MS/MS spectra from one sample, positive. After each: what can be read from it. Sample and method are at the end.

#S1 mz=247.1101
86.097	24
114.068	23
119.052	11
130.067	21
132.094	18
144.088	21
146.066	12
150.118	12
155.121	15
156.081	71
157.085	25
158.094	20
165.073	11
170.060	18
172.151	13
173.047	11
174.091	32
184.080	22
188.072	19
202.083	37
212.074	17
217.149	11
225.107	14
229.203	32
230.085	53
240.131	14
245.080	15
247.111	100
Composition C13H15N2O3+; not identified further. A better scan would help confirm this. Eluted at 122 s.

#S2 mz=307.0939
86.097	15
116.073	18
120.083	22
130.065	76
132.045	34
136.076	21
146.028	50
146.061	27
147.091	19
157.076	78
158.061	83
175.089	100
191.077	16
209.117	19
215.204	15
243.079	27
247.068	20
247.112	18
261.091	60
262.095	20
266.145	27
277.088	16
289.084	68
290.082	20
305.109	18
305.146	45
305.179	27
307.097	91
Best ion formula, uncertain: C14H15N2O6+. Eluted at 134 s.
Peak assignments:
130.065 C9H8N+
132.045 C8H6NO+
136.076 C8H10NO+
146.061 C9H8NO+
157.076 C10H9N2+
158.061 C10H8NO+
175.089 C10H11N2O+
243.079 C13H11N2O3+ loss of CH2O2 + H2O
289.084 C14H13N2O5+ loss of H2O
307.097 precursor

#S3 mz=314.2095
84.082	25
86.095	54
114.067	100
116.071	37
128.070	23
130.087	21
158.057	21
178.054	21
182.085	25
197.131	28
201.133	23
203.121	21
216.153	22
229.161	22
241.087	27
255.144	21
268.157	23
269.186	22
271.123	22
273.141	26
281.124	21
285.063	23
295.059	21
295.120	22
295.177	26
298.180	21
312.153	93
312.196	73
Small ions: 116.071 C5H10NO2+, 84.082 C5H10N+. Commonly read as 84.082 (lysine or pipecolate immonium), though other structures fit. No confident formula. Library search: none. Eluted at 120 s.

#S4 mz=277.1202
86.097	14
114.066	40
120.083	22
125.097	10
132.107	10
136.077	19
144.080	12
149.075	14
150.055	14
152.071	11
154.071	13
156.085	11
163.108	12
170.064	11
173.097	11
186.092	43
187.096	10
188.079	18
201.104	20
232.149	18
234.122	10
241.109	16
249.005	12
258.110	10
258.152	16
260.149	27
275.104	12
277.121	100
Best ion formula, uncertain: C14H17N2O4+. A better scan would help confirm this. Eluted at 122 s.

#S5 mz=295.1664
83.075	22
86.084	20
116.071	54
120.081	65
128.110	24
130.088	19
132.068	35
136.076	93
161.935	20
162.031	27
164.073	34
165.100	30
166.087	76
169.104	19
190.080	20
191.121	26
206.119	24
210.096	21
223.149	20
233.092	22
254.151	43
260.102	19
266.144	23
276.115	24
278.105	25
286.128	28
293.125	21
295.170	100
Small ions: 130.088 C6H12NO2+, 116.071 C5H10NO2+. Tentative formulas, best first: C15H23N2O4+ 0.15. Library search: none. Eluted at 122 s.

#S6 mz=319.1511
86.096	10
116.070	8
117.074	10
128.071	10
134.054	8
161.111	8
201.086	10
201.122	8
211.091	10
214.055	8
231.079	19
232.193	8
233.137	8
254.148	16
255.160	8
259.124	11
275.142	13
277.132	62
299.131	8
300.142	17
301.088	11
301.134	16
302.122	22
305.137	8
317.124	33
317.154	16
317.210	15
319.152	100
Best ion formula, uncertain: C14H19N6O3+. A better scan would help confirm this. Eluted at 125 s.

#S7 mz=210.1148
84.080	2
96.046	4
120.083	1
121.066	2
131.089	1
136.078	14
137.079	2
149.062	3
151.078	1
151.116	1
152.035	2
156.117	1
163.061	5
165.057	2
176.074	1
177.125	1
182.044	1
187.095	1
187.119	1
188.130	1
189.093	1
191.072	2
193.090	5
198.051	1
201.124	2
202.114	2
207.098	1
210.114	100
Best ion formula, uncertain: C11H16NO3+. Eluted at 122 s.

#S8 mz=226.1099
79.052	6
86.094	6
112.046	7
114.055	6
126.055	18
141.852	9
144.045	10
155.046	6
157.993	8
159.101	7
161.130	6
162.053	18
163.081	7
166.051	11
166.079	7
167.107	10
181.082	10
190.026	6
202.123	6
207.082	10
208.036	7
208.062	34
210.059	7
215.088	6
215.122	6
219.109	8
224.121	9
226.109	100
Best ion formula, uncertain: C11H16NO4+. A better scan would help confirm this. Eluted at 130 s.

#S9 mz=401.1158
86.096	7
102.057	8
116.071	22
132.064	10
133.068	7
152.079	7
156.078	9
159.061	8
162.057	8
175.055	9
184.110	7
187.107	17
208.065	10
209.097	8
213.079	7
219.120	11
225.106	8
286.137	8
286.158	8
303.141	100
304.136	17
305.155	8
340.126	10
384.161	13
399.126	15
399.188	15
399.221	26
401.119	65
[M+H]+ of C13H25N2O8PS; best candidate, uncertain: S-acetylphosphopantotheine, CC(=O)SCCNC(=O)CCNC(=O)C(O)C(C)(C)COP(=O)(O)O. Likely class: Carboxylic acids and derivatives. A better scan would help confirm this. Eluted at 123 s.
Peak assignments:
86.096 C5H12N+
116.071 C5H10NO2+
133.068 C6H13OS+
156.078 C4H15NO3P+
162.057 C9H8NO2+
175.055 C6H11N2O2S+
184.110 C6H19NO3P+
187.107 C8H15N2O3+
208.065 C7H14NO4S+
209.097 C7H17N2O3S+
303.141 C13H23N2O4S+ loss of H3PO4
305.155 C13H25N2O4S+ loss of HO4P
401.119 precursor
Structure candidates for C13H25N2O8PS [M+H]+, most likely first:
S-acetylphosphopantotheine, CC(=O)SCCNC(=O)CCNC(=O)C(O)C(C)(C)COP(=O)(O)O 62%
not listed 38%

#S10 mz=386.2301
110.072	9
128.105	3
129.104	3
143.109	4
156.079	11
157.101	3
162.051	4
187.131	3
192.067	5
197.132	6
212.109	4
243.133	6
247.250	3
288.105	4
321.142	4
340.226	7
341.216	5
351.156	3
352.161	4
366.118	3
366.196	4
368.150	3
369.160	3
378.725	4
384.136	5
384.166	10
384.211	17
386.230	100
Best ion formula, uncertain: C18H32N3O6+. A better scan would help confirm this. Eluted at 126 s.

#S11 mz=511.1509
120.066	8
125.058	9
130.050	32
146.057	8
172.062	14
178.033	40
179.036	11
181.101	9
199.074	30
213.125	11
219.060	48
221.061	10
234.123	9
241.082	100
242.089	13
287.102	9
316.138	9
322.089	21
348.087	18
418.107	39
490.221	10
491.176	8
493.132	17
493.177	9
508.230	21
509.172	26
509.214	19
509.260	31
Best ion formula, uncertain: C27H24N2NaO7+. Another ion of the same compound would help confirm this. Eluted at 134 s.
Peak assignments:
120.066 C4H10NO3+
125.058 C5H10NaO2+
130.050 C5H8NO3+
146.057 C7H9NNaO+
172.062 C7H10NO4+
178.033 C3H9NNaO6+
181.101 C14H13+
221.061 C15H9O2+

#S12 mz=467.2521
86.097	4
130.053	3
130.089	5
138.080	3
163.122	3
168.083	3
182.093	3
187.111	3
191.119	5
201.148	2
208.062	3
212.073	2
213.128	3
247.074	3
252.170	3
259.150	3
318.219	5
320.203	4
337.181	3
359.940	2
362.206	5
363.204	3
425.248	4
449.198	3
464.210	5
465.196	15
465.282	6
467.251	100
Small ions: 86.097 C5H12N+. Commonly read as 86.097 (leucine or isoleucine immonium), though other structures fit. No confident formula. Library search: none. Eluted at 132 s.

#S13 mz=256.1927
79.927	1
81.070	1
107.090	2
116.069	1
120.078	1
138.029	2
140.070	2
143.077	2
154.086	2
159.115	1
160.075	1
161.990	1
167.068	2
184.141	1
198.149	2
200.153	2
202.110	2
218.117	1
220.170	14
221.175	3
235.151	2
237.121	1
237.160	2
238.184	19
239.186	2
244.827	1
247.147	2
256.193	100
Best ion formula, uncertain: C14H26NO3+. A better scan would help confirm this. Eluted at 132 s.

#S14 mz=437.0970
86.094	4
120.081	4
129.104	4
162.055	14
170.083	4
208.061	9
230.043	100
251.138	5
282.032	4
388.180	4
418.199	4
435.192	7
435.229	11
Best ion formula, uncertain: C20H18N2NaO8+. A better scan would help confirm this. Eluted at 128 s.
Peak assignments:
120.081 C8H10N+
170.083 C8H12NO3+
208.061 C10H10NO4+
230.043 C10H9NNaO4+

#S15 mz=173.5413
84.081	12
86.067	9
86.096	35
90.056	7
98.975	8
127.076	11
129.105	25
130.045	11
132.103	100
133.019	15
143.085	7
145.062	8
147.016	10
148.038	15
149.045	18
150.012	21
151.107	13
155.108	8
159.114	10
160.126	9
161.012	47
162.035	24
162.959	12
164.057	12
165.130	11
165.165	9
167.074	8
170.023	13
No confident formula. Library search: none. Eluted at 129 s.

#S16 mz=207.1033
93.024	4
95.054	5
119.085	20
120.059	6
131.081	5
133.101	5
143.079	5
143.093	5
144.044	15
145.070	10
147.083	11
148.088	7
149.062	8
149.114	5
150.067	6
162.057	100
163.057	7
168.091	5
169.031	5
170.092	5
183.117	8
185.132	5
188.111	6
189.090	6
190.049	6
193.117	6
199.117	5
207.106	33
Best ion formula, uncertain: C12H15O3+. A better scan would help confirm this. Some main peaks are unassigned, so the spectrum may be mixed. Eluted at 122 s.

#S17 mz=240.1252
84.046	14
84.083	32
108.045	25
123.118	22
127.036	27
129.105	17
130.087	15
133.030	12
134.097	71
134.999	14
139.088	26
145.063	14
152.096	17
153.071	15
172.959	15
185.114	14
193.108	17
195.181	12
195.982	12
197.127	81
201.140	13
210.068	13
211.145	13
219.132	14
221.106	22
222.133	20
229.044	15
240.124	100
Best ion formula, uncertain: C12H18NO4+. A better scan would help confirm this. Some main peaks are unassigned, so the spectrum may be mixed. Eluted at 121 s.

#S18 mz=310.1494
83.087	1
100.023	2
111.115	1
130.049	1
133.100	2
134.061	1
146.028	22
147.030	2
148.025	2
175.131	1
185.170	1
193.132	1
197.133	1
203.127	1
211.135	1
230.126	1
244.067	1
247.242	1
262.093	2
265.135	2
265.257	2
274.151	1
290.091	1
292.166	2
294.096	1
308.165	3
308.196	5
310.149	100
Best ion formula, uncertain: C16H24NO3S+. A better scan would help confirm this. Eluted at 132 s.
Peak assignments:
83.087 C6H11+
100.023 C4H6NS+
130.049 C5H8NO3+
134.061 C8H8NO+
146.028 C5H8NO2S+
197.133 C15H17+
211.135 C12H19O3+ loss of C4H5NS
262.093 C14H16NO2S+ loss of C2H8O
310.149 precursor

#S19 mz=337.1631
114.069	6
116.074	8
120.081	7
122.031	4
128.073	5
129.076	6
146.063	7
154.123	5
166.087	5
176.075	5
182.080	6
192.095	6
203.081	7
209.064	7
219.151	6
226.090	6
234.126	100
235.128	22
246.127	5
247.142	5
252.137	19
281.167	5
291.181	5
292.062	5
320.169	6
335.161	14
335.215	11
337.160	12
Best ion formula, uncertain: C14H21N6O4+. Another ion of the same compound would help confirm this. Eluted at 129 s.
Peak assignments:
120.081 C8H10N+
154.123 C9H16NO+
166.087 C9H12NO2+
203.081 C11H11N2O2+
234.126 C12H16N3O2+
246.127 C13H16N3O2+ loss of CH5N3O2
252.137 C12H18N3O3+ loss of C2H3N3O
337.160 precursor

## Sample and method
Source: Mus musculus
MS platform: maXis
Preparation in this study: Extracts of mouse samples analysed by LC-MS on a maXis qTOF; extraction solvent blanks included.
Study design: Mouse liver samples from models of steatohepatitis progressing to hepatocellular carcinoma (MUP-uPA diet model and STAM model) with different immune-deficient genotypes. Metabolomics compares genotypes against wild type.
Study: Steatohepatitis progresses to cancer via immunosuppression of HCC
